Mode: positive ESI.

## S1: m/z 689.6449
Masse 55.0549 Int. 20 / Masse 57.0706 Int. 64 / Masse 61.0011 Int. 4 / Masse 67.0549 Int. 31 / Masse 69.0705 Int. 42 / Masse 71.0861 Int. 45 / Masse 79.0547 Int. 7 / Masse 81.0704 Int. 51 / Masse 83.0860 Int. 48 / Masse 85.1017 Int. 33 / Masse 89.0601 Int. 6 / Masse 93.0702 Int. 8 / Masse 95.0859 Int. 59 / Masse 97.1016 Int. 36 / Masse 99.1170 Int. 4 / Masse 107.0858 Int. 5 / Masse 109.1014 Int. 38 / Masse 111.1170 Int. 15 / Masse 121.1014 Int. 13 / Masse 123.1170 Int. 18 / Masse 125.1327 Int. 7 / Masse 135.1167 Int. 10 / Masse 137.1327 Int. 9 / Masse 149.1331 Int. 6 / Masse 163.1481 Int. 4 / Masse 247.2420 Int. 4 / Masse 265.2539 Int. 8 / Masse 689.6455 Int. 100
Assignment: Best ion formula, uncertain: C45H85O4+. (p = 0.86). RT 956 s.
Annotated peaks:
- 55.0549: C4H7+
- 57.0706: C4H9+
- 67.0549: C5H7+
- 69.0705: C5H9+
- 71.0861: C5H11+
- 79.0547: C6H7+
- 81.0704: C6H9+
- 83.0860: C6H11+
- 85.1017: C6H13+
- 93.0702: C7H9+
- 95.0859: C7H11+
- 97.1016: C7H13+
- 99.1170: C7H15+
- 107.0858: C8H11+
- 109.1014: C8H13+
- 111.1170: C8H15+
- 121.1014: C9H13+
- 123.1170: C9H15+
- 125.1327: C9H17+
- 135.1167: C10H15+
- 137.1327: C10H17+
- 149.1331: C11H17+
- 163.1481: C12H19+
- 247.2420: C18H31+
- 265.2539: C18H33O+
- 689.6455: precursor

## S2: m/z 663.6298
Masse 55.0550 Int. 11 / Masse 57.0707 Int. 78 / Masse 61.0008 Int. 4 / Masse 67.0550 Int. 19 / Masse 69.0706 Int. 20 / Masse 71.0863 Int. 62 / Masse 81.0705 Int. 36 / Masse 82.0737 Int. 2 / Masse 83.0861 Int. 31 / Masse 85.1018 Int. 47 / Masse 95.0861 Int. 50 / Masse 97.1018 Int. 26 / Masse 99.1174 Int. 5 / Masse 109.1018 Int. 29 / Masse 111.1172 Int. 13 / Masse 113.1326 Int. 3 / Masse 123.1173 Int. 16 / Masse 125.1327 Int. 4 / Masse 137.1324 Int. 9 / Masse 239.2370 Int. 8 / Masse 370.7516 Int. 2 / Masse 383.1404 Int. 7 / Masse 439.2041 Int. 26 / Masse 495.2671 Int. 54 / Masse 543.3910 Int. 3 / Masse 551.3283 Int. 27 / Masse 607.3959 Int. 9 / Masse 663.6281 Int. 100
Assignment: Best ion formula, uncertain: C43H83O4+. RT 958 s.
Annotated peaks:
- 55.0550: C4H7+
- 57.0707: C4H9+
- 67.0550: C5H7+
- 69.0706: C5H9+
- 71.0863: C5H11+
- 81.0705: C6H9+
- 83.0861: C6H11+
- 85.1018: C6H13+
- 95.0861: C7H11+
- 97.1018: C7H13+
- 99.1174: C7H15+
- 109.1018: C8H13+
- 111.1172: C8H15+
- 123.1173: C9H15+
- 125.1327: C9H17+
- 137.1324: C10H17+
- 239.2370: C16H31O+
- 663.6281: precursor

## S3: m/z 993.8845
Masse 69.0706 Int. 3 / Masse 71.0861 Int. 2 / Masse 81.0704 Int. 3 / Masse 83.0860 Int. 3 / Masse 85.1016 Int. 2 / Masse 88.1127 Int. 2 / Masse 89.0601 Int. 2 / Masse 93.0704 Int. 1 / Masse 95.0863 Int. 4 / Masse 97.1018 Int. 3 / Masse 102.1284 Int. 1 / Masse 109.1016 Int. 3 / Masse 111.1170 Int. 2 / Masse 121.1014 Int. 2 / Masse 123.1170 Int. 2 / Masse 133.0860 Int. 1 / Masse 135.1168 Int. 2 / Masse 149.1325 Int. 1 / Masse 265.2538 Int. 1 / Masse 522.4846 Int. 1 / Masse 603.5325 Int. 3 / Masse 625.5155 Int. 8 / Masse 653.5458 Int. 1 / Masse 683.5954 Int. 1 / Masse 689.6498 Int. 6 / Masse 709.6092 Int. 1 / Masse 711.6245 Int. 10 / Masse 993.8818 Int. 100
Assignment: The ion is C63H118NaO6+. Class: Glycerolipids. (p = 0.96). RT 958 s.
Annotated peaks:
- 69.0706: C5H9+
- 71.0861: C5H11+
- 81.0704: C6H9+
- 83.0860: C6H11+
- 85.1016: C6H13+
- 93.0704: C7H9+
- 95.0863: C7H11+
- 97.1018: C7H13+
- 109.1016: C8H13+
- 111.1170: C8H15+
- 121.1014: C9H13+
- 123.1170: C9H15+
- 135.1168: C10H15+
- 149.1325: C11H17+
- 265.2538: C18H33O+
- 603.5325: C37H72NaO4+
- 683.5954: C43H80NaO4+
- 689.6498: C45H85O4+
- 993.8818: precursor

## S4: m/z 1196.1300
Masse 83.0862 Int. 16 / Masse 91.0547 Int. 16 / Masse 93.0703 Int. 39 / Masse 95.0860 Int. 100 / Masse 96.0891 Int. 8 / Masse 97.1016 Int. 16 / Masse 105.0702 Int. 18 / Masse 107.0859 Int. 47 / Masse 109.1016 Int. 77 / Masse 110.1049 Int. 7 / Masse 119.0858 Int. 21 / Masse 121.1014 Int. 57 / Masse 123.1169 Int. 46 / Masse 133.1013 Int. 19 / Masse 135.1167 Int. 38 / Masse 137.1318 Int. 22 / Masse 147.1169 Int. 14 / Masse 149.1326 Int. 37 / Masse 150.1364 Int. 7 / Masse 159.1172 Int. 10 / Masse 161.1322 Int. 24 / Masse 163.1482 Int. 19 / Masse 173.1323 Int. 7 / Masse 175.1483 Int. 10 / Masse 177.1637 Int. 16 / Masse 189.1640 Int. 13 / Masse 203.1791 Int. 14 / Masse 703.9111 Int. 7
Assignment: Low-mass fragments fit 173.1323 C13H17+, 163.1482 C12H19+, 159.1172 C12H15+, 149.1326 C11H17+, 147.1169 C11H15+, 135.1167 C10H15+, 133.1013 C10H13+, 123.1169 C9H15+, 121.1014 C9H13+, 119.0858 C9H11+, 109.1016 C8H13+, 107.0859 C8H11+, 105.0702 C8H9+, 97.1016 C7H13+, 95.0860 C7H11+, 93.0703 C7H9+, 91.0547 C7H7+, 83.0862 C6H11+. Possible markers: 91.0547 (benzyl or tropylium). RT 960 s.

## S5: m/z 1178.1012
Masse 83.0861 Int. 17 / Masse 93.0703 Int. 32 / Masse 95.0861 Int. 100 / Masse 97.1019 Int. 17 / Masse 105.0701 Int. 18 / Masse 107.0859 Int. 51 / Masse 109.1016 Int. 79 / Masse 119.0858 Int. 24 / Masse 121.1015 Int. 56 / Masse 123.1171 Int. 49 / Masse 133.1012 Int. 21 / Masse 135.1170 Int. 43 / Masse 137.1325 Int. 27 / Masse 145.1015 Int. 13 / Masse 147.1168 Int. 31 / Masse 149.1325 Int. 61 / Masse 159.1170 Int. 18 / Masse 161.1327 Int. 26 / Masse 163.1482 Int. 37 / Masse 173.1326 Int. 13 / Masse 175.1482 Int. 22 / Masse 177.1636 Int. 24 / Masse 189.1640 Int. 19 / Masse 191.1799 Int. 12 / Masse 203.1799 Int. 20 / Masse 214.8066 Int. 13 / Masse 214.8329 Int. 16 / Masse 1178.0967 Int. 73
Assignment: Low-mass fragments fit 173.1326 C13H17+, 163.1482 C12H19+, 161.1327 C12H17+, 159.1170 C12H15+, 149.1325 C11H17+, 147.1168 C11H15+, 145.1015 C11H13+, 137.1325 C10H17+, 135.1170 C10H15+, 133.1012 C10H13+, 123.1171 C9H15+, 121.1015 C9H13+, 119.0858 C9H11+, 109.1016 C8H13+, 107.0859 C8H11+, 105.0701 C8H9+, 97.1019 C7H13+, 95.0861 C7H11+, 93.0703 C7H9+, 83.0861 C6H11+. RT 961 s.

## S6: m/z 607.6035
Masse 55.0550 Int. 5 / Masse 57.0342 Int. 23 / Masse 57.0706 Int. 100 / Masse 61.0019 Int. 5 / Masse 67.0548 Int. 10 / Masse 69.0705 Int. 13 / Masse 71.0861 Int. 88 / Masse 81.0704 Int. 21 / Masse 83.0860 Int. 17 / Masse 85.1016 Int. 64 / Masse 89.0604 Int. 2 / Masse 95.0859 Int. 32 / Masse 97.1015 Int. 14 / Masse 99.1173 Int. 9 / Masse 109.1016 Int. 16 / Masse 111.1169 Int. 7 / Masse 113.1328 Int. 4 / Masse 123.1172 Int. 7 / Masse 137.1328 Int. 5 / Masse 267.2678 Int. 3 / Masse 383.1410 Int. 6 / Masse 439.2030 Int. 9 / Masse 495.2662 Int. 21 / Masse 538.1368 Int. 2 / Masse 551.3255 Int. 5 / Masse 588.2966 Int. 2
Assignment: Candidate ion formulas, none certain: C40H79O3+, score 0.87. Top candidate: [M+H]+ of C40H78O3. Under C40H79O3+: assigned ions: 137.1328 C10H17+, 123.1172 C9H15+, 113.1328 C8H17+, 111.1169 C8H15+, 109.1016 C8H13+, 99.1173 C7H15+, 97.1015 C7H13+, 95.0859 C7H11+, 85.1016 C6H13+, 83.0860 C6H11+, 81.0704 C6H9+, 71.0861 C5H11+, 69.0705 C5H9+, 67.0548 C5H7+, 57.0706 C4H9+, 57.0342 C3H5O+, 55.0550 C4H7+. RT 961 s.

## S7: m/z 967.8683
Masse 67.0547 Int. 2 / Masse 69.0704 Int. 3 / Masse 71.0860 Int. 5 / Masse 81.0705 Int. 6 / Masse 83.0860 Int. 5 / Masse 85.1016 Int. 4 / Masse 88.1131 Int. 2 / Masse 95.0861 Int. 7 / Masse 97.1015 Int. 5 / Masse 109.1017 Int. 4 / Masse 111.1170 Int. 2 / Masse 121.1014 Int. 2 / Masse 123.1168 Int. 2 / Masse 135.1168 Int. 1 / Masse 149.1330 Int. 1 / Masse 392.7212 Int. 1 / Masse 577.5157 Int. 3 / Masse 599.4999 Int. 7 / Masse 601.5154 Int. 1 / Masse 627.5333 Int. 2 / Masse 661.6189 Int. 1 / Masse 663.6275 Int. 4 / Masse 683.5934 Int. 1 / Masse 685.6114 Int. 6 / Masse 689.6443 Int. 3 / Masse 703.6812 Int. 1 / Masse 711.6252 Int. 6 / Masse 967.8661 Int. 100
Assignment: The ion is C61H116NaO6+. Class: Glycerolipids. (p = 0.98). RT 961 s.
Annotated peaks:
- 67.0547: C5H7+
- 69.0704: C5H9+
- 71.0860: C5H11+
- 81.0705: C6H9+
- 83.0860: C6H11+
- 85.1016: C6H13+
- 95.0861: C7H11+
- 97.1015: C7H13+
- 109.1017: C8H13+
- 111.1170: C8H15+
- 121.1014: C9H13+
- 123.1168: C9H15+
- 135.1168: C10H15+
- 149.1330: C11H17+
- 627.5333: C39H72NaO4+
- 663.6275: C41H84NaO4+
- 685.6114: C43H82NaO4+
- 967.8661: precursor

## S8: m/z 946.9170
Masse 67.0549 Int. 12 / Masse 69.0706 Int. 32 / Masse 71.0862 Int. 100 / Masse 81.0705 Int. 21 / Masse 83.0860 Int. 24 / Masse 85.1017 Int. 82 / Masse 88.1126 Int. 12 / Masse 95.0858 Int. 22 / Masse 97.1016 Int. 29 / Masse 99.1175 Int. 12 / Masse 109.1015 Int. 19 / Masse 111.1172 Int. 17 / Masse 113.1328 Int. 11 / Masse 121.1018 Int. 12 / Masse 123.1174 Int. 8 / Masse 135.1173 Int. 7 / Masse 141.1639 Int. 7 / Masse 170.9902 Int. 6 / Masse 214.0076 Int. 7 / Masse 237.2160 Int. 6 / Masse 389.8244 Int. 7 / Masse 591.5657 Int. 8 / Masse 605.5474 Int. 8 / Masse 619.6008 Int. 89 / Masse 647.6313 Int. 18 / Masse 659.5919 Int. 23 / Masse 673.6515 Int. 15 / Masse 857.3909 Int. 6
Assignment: Low-mass fragments fit 141.1639 C10H21+, 135.1173 C10H15+, 123.1174 C9H15+, 121.1018 C9H13+, 113.1328 C8H17+, 111.1172 C8H15+, 109.1015 C8H13+, 99.1175 C7H15+, 97.1016 C7H13+, 95.0858 C7H11+, 88.1126 C5H14N+, 85.1017 C6H13+, 83.0860 C6H11+, 81.0705 C6H9+, 71.0862 C5H11+, 69.0706 C5H9+, 67.0549 C5H7+. RT 967 s.

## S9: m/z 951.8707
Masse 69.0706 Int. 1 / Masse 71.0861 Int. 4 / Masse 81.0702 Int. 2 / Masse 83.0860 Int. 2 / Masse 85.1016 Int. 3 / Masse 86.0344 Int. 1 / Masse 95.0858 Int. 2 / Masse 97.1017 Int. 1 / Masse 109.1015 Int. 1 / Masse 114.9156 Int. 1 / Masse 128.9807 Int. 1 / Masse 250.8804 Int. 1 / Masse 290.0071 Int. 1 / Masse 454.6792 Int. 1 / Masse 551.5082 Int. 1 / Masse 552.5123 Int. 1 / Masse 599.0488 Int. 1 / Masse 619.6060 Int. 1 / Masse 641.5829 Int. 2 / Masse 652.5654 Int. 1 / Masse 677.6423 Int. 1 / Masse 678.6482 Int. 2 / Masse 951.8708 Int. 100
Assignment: Low-mass fragments fit 109.1015 C8H13+, 97.1017 C7H13+, 95.0858 C7H11+, 85.1016 C6H13+, 83.0860 C6H11+, 81.0702 C6H9+, 71.0861 C5H11+, 69.0706 C5H9+. RT 967 s.

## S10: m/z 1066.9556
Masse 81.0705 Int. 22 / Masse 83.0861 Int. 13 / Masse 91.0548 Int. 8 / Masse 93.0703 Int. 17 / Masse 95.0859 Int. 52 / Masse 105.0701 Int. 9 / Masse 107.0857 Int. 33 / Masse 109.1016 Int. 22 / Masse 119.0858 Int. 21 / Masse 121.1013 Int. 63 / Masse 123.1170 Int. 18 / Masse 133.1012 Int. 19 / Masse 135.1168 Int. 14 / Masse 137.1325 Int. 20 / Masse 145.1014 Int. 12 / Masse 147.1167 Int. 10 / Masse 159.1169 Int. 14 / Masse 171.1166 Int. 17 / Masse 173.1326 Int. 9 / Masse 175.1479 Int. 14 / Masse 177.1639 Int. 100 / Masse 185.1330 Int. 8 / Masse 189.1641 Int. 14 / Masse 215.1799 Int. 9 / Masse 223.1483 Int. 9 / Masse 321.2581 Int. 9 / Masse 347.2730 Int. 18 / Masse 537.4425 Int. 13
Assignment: Low-mass fragments fit 173.1326 C13H17+, 159.1169 C12H15+, 147.1167 C11H15+, 145.1014 C11H13+, 137.1325 C10H17+, 135.1168 C10H15+, 133.1012 C10H13+, 123.1170 C9H15+, 121.1013 C9H13+, 119.0858 C9H11+, 109.1016 C8H13+, 107.0857 C8H11+, 105.0701 C8H9+, 95.0859 C7H11+, 93.0703 C7H9+, 91.0548 C7H7+, 83.0861 C6H11+, 81.0705 C6H9+. RT 968 s.

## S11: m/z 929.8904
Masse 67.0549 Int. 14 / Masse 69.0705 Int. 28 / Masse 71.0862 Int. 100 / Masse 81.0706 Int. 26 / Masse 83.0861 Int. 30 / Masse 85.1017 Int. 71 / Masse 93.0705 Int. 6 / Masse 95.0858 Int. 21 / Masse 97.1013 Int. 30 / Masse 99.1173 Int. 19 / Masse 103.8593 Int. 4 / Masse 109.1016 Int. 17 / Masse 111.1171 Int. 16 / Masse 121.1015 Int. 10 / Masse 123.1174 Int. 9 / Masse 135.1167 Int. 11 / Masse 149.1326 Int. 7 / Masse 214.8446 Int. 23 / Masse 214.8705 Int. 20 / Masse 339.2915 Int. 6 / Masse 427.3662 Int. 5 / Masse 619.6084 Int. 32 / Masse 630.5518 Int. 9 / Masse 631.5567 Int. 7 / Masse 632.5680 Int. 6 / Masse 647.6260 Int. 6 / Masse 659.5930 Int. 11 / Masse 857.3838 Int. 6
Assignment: Best ion formula, uncertain: C61H117O5+. (p = 0.53). RT 968 s.
Annotated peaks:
- 67.0549: C5H7+
- 69.0705: C5H9+
- 71.0862: C5H11+
- 81.0706: C6H9+
- 83.0861: C6H11+
- 85.1017: C6H13+
- 93.0705: C7H9+
- 95.0858: C7H11+
- 97.1013: C7H13+
- 99.1173: C7H15+
- 109.1016: C8H13+
- 111.1171: C8H15+
- 121.1015: C9H13+
- 123.1174: C9H15+
- 135.1167: C10H15+
- 149.1326: C11H17+
- 339.2915: C21H39O3+

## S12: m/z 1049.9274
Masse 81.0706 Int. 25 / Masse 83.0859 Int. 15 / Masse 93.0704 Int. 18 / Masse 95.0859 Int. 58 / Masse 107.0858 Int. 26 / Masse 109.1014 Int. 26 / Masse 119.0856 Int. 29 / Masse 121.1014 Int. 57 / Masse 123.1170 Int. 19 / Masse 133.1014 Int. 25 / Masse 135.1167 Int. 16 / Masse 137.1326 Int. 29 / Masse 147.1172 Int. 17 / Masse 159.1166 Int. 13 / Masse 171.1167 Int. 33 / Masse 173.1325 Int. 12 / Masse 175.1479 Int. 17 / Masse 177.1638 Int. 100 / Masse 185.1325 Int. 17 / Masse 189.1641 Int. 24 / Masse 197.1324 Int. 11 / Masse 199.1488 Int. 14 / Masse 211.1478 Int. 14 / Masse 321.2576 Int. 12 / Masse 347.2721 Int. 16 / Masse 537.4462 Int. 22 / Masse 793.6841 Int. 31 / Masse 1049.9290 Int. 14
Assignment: Low-mass fragments fit 173.1325 C13H17+, 171.1167 C13H15+, 147.1172 C11H15+, 137.1326 C10H17+, 135.1167 C10H15+, 133.1014 C10H13+, 123.1170 C9H15+, 121.1014 C9H13+, 119.0856 C9H11+, 109.1014 C8H13+, 107.0858 C8H11+, 95.0859 C7H11+, 93.0704 C7H9+, 83.0859 C6H11+, 81.0706 C6H9+. RT 969 s.

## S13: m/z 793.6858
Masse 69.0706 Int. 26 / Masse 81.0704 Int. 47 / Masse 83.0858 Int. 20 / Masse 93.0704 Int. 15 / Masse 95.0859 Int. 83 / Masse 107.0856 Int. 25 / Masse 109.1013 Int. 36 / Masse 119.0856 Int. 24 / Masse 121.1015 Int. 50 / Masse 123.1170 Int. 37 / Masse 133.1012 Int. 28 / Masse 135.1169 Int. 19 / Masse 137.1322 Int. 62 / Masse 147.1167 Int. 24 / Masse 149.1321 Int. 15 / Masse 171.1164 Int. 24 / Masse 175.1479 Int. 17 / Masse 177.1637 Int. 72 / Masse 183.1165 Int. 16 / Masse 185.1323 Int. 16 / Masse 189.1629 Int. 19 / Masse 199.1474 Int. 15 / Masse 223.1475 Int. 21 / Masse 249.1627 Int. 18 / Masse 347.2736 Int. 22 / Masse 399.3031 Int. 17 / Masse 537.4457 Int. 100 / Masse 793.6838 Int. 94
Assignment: Low-mass fragments fit 147.1167 C11H15+, 137.1322 C10H17+, 135.1169 C10H15+, 133.1012 C10H13+, 123.1170 C9H15+, 121.1015 C9H13+, 119.0856 C9H11+, 109.1013 C8H13+, 107.0856 C8H11+, 95.0859 C7H11+, 93.0704 C7H9+, 83.0858 C6H11+, 81.0704 C6H9+, 69.0706 C5H9+. RT 971 s.

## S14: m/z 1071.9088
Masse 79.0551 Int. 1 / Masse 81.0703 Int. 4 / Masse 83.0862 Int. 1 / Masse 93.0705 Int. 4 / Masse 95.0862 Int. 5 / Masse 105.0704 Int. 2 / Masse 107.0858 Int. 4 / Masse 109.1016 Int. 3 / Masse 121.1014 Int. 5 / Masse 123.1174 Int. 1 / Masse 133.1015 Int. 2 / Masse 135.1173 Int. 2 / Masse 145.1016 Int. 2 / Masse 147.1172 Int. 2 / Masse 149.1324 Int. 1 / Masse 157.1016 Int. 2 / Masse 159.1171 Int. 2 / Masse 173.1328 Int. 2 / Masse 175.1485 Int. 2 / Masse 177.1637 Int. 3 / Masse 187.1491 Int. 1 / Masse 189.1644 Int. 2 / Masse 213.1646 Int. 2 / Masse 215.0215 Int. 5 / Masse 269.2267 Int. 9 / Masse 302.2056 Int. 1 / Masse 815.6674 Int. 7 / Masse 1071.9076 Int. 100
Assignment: Low-mass fragments fit 173.1328 C13H17+, 159.1171 C12H15+, 157.1016 C12H13+, 149.1324 C11H17+, 147.1172 C11H15+, 145.1016 C11H13+, 135.1173 C10H15+, 133.1015 C10H13+, 123.1174 C9H15+, 121.1014 C9H13+, 109.1016 C8H13+, 107.0858 C8H11+, 105.0704 C8H9+, 95.0862 C7H11+, 93.0705 C7H9+, 83.0862 C6H11+, 81.0703 C6H9+, 79.0551 C6H7+. RT 972 s.

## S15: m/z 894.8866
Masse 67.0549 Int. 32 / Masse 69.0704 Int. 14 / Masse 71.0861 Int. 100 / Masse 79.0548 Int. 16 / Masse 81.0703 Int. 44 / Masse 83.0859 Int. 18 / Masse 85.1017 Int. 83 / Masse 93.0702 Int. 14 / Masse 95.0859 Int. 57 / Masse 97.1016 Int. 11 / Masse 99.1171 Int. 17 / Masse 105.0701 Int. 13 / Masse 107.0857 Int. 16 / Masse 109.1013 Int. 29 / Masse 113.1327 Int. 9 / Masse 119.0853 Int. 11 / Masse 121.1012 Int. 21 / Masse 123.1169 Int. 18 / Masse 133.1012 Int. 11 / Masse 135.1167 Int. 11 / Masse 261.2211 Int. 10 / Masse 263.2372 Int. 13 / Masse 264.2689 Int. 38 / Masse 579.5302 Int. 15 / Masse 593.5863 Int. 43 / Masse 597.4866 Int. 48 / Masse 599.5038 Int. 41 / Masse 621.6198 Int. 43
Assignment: Low-mass fragments fit 135.1167 C10H15+, 133.1012 C10H13+, 123.1169 C9H15+, 121.1012 C9H13+, 119.0853 C9H11+, 113.1327 C8H17+, 109.1013 C8H13+, 107.0857 C8H11+, 105.0701 C8H9+, 99.1171 C7H15+, 97.1016 C7H13+, 95.0859 C7H11+, 93.0702 C7H9+, 85.1017 C6H13+, 83.0859 C6H11+, 81.0703 C6H9+, 79.0548 C6H7+, 71.0861 C5H11+, 69.0704 C5H9+, 67.0549 C5H7+. RT 974 s.

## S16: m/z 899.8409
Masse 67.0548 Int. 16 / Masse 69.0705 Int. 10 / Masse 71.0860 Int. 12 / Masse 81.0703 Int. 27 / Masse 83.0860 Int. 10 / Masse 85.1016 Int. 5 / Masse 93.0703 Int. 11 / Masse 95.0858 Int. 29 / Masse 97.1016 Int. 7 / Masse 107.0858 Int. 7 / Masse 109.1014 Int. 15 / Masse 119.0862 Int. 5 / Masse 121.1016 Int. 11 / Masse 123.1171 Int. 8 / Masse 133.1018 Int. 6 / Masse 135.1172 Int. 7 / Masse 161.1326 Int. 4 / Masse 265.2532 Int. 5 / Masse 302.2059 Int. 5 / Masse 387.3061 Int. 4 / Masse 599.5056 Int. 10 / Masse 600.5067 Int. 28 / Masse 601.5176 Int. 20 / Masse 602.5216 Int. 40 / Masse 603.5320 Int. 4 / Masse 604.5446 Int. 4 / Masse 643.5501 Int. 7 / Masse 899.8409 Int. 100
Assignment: Low-mass fragments fit 161.1326 C12H17+, 135.1172 C10H15+, 133.1018 C10H13+, 123.1171 C9H15+, 121.1016 C9H13+, 119.0862 C9H11+, 109.1014 C8H13+, 107.0858 C8H11+, 97.1016 C7H13+, 95.0858 C7H11+, 93.0703 C7H9+, 85.1016 C6H13+, 83.0860 C6H11+, 81.0703 C6H9+, 71.0860 C5H11+, 69.0705 C5H9+, 67.0548 C5H7+. The spectrum may be mixed. RT 975 s.

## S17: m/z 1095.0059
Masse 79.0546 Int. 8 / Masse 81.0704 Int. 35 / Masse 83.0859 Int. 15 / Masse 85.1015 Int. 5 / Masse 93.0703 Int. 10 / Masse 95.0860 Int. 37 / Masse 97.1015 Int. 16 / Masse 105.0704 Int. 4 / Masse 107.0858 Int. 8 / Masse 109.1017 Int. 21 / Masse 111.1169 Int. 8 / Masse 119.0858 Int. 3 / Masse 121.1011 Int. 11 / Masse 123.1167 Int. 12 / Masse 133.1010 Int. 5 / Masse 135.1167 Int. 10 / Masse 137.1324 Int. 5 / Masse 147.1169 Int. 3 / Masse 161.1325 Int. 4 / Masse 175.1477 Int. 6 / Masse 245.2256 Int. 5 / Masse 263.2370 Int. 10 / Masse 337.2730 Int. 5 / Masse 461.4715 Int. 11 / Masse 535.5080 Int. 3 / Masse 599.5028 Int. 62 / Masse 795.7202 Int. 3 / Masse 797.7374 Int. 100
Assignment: Best ion formula, uncertain: C71H132NO6+. RT 978 s.
Annotated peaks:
- 79.0546: C6H7+
- 81.0704: C6H9+
- 83.0859: C6H11+
- 85.1015: C6H13+
- 93.0703: C7H9+
- 95.0860: C7H11+
- 97.1015: C7H13+
- 107.0858: C8H11+
- 109.1017: C8H13+
- 111.1169: C8H15+
- 121.1011: C9H13+
- 123.1167: C9H15+
- 133.1010: C10H13+
- 135.1167: C10H15+
- 137.1324: C10H17+
- 161.1325: C12H17+
- 263.2370: C18H31O+
- 461.4715: C32H61O+
- 797.7374: C53H97O4+

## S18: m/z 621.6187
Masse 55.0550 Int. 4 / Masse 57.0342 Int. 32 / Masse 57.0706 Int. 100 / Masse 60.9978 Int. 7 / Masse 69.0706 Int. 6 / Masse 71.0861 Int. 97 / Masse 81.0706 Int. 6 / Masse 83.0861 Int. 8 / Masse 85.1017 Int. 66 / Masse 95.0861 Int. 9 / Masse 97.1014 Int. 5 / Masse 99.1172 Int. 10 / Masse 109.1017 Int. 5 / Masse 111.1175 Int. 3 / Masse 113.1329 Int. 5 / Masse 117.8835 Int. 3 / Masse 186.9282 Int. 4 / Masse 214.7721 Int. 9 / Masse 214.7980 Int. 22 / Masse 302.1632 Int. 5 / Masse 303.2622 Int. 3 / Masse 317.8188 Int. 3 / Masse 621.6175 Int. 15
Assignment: Candidate ion formulas, none certain: C41H81O3+, score 0.86. Top candidate: [M+H]+ of C41H80O3. Under C41H81O3+: peaks explained: 113.1329 C8H17+, 109.1017 C8H13+, 99.1172 C7H15+, 97.1014 C7H13+, 95.0861 C7H11+, 85.1017 C6H13+, 83.0861 C6H11+, 81.0706 C6H9+, 71.0861 C5H11+, 69.0706 C5H9+, 57.0706 C4H9+, 57.0342 C3H5O+. RT 979 s.

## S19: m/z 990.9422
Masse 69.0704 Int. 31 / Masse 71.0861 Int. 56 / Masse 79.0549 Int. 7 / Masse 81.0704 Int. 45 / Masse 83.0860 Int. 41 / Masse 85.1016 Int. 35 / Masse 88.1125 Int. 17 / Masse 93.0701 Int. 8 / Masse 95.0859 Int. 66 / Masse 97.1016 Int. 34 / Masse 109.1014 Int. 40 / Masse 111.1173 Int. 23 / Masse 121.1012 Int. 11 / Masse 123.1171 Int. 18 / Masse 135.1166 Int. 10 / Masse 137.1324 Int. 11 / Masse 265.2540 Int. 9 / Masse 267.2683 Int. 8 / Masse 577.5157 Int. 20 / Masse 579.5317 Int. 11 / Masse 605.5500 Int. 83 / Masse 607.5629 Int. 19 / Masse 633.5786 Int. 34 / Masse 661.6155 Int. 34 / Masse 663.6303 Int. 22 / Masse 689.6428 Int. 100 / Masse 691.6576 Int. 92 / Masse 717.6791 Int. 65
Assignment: The ion is C63H124NO6+. Class: Glycerolipids. (p = 0.99). RT 979 s.
Annotated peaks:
- 69.0704: C5H9+
- 71.0861: C5H11+
- 79.0549: C6H7+
- 81.0704: C6H9+
- 83.0860: C6H11+
- 85.1016: C6H13+
- 93.0701: C7H9+
- 95.0859: C7H11+
- 97.1016: C7H13+
- 109.1014: C8H13+
- 111.1173: C8H15+
- 121.1012: C9H13+
- 123.1171: C9H15+
- 135.1166: C10H15+
- 137.1324: C10H17+
- 265.2540: C18H33O+
- 267.2683: C18H35O+
- 605.5500: C39H73O4+
- 661.6155: C43H81O4+
- 663.6303: C43H83O4+
- 717.6791: C47H89O4+

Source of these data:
Organism or sample type: Mus musculus
Mass spectrometer: Thermo Q Exactive HF-X Orbitrap
Strain: C57BL/6J
Material: liver
Extract: water/methanol/MTBE liquid-liquid partition
Genotype: wild type
Method: reversed phase C18 lipidomics, positive/negative switching
Sample metadata: experimental factor(s): p53 +/+
Project: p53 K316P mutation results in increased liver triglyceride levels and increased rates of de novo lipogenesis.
